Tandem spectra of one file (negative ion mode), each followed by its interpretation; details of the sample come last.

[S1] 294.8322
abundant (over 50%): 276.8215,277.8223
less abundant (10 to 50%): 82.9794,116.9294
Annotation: Reads as inorganic or metal-containing ion. RT 5.1 min. Collision energy 30.

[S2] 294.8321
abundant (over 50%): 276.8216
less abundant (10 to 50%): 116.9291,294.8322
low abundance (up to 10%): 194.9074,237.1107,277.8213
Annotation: Reads as inorganic or metal-containing ion. RT 5.1 min. Collision energy 30.

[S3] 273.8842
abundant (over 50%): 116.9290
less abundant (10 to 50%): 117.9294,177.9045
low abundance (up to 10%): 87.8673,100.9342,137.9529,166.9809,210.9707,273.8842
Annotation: Reads as inorganic or metal-containing ion. The spectrum may be mixed. RT 5.1 min. Collision energy 30.

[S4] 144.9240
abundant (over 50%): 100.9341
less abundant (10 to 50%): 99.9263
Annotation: Reads as inorganic or metal-containing ion. RT 5.1 min. Collision energy 30.

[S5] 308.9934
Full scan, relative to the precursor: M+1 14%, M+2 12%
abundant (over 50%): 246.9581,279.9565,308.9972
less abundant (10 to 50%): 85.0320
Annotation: Reads as inorganic or metal-containing ion. This scan alone may not settle the call. RT 5.1 min. Collision energy 30.

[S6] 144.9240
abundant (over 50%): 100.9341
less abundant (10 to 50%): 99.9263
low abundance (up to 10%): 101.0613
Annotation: Reads as inorganic or metal-containing ion. RT 5.2 min. Collision energy 30.

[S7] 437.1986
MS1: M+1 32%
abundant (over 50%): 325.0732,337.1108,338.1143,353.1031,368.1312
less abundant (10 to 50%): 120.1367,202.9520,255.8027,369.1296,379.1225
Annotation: Ion formula C26H29O6-; adduct and structure open. This scan alone may not settle the call. RT 5.1 min. Collision energy 30.

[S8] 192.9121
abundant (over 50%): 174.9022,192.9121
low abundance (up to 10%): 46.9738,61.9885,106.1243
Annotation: Reads as inorganic or metal-containing ion. RT 5.2 min. Collision energy 30.

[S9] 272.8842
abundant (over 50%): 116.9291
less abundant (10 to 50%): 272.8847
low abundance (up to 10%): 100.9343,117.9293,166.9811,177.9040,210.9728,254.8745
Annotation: Reads as inorganic or metal-containing ion. RT 5.1 min. Collision energy 30.

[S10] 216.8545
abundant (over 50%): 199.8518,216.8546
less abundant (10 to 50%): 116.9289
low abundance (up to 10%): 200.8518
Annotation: Reads as inorganic or metal-containing ion. RT 5.1 min. Collision energy 30.

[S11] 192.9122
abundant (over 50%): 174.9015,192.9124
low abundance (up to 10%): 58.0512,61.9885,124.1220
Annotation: Reads as inorganic or metal-containing ion. This scan alone may not settle the call. RT 5.1 min. Collision energy 30.

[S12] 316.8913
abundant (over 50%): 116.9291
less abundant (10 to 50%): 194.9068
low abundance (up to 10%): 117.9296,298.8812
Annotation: Reads as inorganic or metal-containing ion. RT 5.1 min. Collision energy 30.

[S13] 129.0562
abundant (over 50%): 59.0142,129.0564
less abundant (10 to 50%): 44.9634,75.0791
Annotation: Ion formula C6H9O3-; adduct and structure open. RT 5.1 min. Collision energy 30.

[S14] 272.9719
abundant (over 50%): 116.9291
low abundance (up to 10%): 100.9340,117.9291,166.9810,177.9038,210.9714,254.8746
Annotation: Reads as inorganic or metal-containing ion. The spectrum may be mixed. RT 5.1 min. Collision energy 30.

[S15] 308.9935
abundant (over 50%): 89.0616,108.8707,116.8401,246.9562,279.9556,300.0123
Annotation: Reads as inorganic or metal-containing ion. RT 5.1 min. Collision energy 30.

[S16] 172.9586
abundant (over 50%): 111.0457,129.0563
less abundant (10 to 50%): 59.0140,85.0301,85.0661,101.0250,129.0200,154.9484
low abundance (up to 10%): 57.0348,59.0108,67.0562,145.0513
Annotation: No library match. No formula scored well. The spectrum may be mixed. RT 5.1 min. Collision energy 30.

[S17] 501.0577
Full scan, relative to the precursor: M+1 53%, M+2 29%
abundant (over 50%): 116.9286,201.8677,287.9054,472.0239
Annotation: Reads as inorganic or metal-containing ion. RT 5.1 min. Collision energy 30.

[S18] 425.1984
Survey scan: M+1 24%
abundant (over 50%): 267.1409 [C18H19O2-]
less abundant (10 to 50%): 57.9401,149.9202,268.1476 [C18H20O2-•],280.1489 [C19H20O2-•]
low abundance (up to 10%): 107.0014,140.8590,153.0275
Annotation: Tentative composition C25H29O6-. RT 5.1 min. Collision energy 30.

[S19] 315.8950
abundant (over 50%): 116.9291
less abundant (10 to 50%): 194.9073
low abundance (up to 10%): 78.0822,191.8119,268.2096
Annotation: Reads as inorganic or metal-containing ion. RT 5.2 min. Collision energy 30.

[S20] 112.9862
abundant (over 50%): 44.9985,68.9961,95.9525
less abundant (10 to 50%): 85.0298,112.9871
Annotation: [M-H]- of C2HF3O2; best candidate, uncertain: Trifluoroacetic acid, O=C(O)C(F)(F)F. The spectrum may be mixed. RT 5.1 min. Collision energy 30.

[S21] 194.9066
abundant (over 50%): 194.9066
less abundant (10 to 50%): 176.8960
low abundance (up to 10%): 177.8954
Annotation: Reads as inorganic or metal-containing ion. RT 5.1 min. Collision energy 30.

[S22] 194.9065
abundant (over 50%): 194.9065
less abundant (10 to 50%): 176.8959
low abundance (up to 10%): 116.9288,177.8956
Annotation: Reads as inorganic or metal-containing ion. RT 5.2 min. Collision energy 30.

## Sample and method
MS platform: Thermo Orbitrap Exploris 120
Study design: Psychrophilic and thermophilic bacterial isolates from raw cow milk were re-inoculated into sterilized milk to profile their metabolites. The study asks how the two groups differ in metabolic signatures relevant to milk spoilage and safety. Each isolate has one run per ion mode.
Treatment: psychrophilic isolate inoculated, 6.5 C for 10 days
Method: negative ion mode
Strain: isolate A40
Material: sterilized milk culture
Group: psychrophile
Data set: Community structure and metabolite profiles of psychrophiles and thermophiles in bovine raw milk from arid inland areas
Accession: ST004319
